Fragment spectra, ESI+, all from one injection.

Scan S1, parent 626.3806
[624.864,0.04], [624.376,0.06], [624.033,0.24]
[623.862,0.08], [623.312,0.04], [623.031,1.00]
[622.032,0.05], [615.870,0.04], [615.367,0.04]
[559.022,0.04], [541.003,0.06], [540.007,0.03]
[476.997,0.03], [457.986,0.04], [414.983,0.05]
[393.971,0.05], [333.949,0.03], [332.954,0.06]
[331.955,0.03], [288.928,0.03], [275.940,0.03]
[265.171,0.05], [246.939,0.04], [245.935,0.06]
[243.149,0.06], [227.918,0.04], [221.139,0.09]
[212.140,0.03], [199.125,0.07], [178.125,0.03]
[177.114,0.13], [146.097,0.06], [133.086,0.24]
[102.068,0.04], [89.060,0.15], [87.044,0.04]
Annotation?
Low-mass fragments fit 133.086 C6H13O3+, 89.060 C4H9O2+. Possible markers: 133.086 (polyethylene glycol unit), 89.060 (polyethylene glycol unit). No confident formula. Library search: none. It comes off at 218 s.

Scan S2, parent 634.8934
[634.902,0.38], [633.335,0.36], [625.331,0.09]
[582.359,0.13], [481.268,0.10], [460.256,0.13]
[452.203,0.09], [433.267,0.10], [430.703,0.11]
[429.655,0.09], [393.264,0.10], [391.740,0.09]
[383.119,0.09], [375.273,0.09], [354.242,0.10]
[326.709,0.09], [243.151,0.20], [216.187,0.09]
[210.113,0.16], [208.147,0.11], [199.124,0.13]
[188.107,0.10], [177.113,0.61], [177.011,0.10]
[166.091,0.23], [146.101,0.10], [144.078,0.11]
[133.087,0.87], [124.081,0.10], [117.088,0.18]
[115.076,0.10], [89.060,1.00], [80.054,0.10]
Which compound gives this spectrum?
Low-mass fragments fit 115.076 C6H11O2+, 89.060 C4H9O2+. Possible markers: 89.060 (polyethylene glycol unit). No confident formula. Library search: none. It comes off at 218 s.

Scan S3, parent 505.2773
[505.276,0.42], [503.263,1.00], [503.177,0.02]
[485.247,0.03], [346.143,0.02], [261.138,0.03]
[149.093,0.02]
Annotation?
Best ion formula, uncertain: C26H42NaO8+. It comes off at 218 s.

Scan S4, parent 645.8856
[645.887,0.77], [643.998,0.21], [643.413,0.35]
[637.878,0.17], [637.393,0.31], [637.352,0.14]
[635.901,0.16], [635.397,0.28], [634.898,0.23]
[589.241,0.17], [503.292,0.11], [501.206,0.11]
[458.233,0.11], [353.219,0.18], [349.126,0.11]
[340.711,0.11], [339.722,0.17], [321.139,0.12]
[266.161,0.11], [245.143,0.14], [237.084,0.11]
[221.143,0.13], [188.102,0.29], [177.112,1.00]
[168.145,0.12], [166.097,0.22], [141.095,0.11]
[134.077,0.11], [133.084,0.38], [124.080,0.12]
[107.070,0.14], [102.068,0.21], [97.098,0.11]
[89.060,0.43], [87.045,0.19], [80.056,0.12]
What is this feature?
Low-mass fragments fit 107.070 C4H11O3+, 89.060 C4H9O2+, 87.045 C4H7O2+. Possible markers: 89.060 (polyethylene glycol unit). No confident formula. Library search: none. It comes off at 219 s.

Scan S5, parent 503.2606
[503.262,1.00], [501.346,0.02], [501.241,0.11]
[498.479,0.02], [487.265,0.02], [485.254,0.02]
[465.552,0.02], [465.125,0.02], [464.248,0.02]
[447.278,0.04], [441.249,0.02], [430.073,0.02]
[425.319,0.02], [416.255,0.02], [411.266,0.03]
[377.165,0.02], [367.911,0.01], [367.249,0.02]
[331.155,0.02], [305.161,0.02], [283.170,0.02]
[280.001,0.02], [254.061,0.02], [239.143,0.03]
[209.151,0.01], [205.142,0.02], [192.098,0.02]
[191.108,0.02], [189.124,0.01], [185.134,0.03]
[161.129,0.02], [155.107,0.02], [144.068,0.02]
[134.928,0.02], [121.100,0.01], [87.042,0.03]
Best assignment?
Low-mass fragments fit 155.107 C9H15O2+, 121.100 C9H13+. No confident formula. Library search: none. It comes off at 219 s.

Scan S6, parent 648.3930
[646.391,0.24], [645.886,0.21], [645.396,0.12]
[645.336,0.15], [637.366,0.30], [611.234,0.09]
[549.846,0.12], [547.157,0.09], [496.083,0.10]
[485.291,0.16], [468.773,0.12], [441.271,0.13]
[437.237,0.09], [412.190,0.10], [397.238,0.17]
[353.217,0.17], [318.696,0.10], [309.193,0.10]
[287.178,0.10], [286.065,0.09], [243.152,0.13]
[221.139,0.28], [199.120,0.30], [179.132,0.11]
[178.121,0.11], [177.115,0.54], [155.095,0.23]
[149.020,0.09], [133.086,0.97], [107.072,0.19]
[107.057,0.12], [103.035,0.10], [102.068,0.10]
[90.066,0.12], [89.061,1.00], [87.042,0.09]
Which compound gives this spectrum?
Best ion formula, uncertain: C32H58NO12+. This scan alone may not settle the call. It comes off at 219 s.

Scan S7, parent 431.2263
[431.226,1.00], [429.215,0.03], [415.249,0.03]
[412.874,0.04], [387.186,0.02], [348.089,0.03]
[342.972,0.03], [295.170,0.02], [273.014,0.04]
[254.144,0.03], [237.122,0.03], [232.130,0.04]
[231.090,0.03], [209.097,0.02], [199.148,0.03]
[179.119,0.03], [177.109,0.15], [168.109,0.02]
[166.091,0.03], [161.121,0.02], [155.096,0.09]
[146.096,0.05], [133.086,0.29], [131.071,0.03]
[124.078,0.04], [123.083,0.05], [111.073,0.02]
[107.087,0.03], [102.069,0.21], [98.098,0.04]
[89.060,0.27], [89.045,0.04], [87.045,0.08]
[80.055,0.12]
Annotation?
Best ion formula, uncertain: C19H36NaO9+. Another ion of the same compound would help confirm this. It comes off at 220 s.

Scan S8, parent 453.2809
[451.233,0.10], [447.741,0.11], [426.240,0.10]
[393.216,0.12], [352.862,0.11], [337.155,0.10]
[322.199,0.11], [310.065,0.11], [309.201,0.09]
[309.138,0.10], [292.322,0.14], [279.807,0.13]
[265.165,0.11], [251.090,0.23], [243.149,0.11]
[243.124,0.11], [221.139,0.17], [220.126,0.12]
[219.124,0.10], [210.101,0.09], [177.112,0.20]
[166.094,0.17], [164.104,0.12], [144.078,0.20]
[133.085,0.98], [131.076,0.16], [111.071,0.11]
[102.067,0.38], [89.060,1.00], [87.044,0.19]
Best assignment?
Low-mass fragments fit 89.060 C4H9O2+, 87.044 C4H7O2+. Possible markers: 89.060 (polyethylene glycol unit). No confident formula. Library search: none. It comes off at 221 s.

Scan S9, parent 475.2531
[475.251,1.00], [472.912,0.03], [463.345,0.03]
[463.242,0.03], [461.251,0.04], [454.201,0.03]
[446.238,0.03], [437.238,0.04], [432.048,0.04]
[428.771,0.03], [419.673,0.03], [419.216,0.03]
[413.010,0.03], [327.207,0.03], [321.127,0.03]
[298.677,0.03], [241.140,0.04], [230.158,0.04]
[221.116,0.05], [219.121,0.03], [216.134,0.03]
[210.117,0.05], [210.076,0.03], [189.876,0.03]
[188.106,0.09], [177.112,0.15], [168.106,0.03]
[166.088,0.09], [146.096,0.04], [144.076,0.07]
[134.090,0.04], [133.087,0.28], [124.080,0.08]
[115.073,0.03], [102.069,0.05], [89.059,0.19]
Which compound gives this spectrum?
Low-mass fragments fit 144.076 C5H10N3O2+, 133.087 C6H13O3+, 89.059 C4H9O2+. Possible markers: 133.087 (polyethylene glycol unit), 89.059 (polyethylene glycol unit). No confident formula. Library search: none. It comes off at 223 s.

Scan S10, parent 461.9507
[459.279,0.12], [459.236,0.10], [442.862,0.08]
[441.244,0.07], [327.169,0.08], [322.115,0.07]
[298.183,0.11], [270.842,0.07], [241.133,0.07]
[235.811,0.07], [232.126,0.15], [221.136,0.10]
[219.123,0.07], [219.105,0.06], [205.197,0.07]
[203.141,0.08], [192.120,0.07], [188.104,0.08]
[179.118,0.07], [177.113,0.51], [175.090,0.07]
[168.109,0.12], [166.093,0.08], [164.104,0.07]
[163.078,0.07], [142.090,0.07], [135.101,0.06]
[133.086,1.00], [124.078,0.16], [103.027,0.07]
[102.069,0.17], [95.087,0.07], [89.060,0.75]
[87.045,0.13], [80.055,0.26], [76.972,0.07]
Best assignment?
Low-mass fragments fit 135.101 C6H15O3+, 89.060 C4H9O2+, 87.045 C4H7O2+. Possible markers: 89.060 (polyethylene glycol unit). No confident formula. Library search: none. It comes off at 223 s.

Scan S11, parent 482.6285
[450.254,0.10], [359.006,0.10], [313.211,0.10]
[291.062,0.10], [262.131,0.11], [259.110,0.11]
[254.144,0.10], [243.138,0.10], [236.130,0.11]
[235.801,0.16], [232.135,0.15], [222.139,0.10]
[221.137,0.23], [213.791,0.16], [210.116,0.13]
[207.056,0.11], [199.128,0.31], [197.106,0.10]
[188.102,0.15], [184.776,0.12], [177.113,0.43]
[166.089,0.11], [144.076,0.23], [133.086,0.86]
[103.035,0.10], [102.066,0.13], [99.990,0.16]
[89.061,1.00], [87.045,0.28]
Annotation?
Low-mass fragments fit 144.076 C5H10N3O2+, 133.086 C6H13O3+, 87.045 C4H7O2+. Possible markers: 133.086 (polyethylene glycol unit). No confident formula. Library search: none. It comes off at 224 s.

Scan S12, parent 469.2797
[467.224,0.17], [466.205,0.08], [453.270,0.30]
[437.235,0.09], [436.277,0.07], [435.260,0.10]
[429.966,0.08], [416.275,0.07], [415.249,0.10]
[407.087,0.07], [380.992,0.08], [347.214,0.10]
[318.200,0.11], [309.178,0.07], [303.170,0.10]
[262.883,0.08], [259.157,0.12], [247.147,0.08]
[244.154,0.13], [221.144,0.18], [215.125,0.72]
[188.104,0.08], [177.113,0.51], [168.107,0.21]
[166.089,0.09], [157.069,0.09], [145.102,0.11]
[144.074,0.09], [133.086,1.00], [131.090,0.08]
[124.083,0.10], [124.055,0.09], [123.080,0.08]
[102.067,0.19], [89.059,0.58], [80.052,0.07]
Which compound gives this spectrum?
Losses from the precursor: 3 H2O to 415.249. Fragments: 415.249 C25H35O5+, 133.086 C6H13O3+, 123.080 C8H11O+, 89.059 C4H9O2+. Best ion formula, uncertain: C25H41O8+. It comes off at 224 s.

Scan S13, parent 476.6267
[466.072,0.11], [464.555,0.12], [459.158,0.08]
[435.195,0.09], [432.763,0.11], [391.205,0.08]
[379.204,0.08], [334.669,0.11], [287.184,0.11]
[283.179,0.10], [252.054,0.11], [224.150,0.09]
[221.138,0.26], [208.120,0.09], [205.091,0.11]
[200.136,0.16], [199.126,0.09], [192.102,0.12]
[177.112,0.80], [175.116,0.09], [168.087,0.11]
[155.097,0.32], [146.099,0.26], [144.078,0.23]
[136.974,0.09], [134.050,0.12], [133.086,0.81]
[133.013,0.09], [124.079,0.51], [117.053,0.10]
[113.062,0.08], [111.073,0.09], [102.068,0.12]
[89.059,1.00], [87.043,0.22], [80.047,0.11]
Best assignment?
Low-mass fragments fit 133.086 C6H13O3+, 89.059 C4H9O2+, 87.043 C4H7O2+. Possible markers: 133.086 (polyethylene glycol unit), 89.059 (polyethylene glycol unit). No confident formula. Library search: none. It comes off at 224 s.

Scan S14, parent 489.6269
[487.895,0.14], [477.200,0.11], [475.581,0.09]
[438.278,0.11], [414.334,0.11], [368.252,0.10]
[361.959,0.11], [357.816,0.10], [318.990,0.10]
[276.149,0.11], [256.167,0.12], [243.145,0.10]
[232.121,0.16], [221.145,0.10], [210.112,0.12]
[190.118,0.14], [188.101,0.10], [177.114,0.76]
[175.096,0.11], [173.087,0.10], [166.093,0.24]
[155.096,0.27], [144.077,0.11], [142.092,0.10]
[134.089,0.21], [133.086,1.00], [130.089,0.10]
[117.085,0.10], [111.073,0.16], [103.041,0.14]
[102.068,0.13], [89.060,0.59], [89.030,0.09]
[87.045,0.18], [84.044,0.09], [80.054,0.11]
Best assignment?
Low-mass fragments fit 89.060 C4H9O2+, 87.045 C4H7O2+, 84.044 C4H6NO+. Possible markers: 89.060 (polyethylene glycol unit). No confident formula. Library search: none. It comes off at 224 s.

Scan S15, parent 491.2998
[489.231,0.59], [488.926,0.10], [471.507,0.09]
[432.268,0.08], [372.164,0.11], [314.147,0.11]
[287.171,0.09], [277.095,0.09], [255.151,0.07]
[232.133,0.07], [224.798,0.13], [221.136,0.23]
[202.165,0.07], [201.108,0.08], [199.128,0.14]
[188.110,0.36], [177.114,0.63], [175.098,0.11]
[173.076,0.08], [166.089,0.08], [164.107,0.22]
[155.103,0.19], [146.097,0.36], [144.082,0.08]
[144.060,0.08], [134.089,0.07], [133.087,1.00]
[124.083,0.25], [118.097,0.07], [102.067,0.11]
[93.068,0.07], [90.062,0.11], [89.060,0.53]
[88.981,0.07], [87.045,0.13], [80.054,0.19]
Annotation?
Best ion formula, uncertain: C28H43O7+. This scan alone may not settle the call. Much of the strong signal is not assigned to this ion. It comes off at 225 s.

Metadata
Organism: Homo sapiens
Instrument: maXis
Study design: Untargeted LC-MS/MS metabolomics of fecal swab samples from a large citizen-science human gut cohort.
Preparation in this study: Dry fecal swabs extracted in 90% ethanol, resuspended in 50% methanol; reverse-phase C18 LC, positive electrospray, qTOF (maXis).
Material: feces
Extract: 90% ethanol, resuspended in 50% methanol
Clinical group: unhealthy (not otherwise specified)
Data set: AmericanGut3K dataset
Tags: Fecal
Accession: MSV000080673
